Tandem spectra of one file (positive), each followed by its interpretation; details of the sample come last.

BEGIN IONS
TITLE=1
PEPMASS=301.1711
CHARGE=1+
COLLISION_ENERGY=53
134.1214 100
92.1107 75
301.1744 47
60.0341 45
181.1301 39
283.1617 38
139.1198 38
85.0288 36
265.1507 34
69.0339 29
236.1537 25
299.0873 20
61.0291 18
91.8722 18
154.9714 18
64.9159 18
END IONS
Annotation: Precursor loses H2O to 283.1617, 2 H2O to 265.1507, C6H10O5 to 139.1198. Observed at 6.1 min.

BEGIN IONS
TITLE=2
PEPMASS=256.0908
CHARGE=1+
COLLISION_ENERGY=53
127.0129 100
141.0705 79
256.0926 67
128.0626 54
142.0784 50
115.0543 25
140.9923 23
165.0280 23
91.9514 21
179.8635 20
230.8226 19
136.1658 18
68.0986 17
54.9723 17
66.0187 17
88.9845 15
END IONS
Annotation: Tentative composition C13H17ClNO2+. The selected precursor is its M+2 isotope peak. Observed at 6.1 min.

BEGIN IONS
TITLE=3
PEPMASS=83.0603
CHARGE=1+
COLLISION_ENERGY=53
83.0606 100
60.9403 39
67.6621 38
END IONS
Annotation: Composition C4H7N2+; not identified further. This scan alone may not settle the call. Observed at 6.1 min.

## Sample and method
Source: Rattus norvegicus
Instrument: Thermo Q Exactive Orbitrap
Sample metadata: material: serum; treatment: fluoxetine; dose: 15 mg/kg/day; health: control (group housed); time: 3 weeks treatment; group: Control
Project: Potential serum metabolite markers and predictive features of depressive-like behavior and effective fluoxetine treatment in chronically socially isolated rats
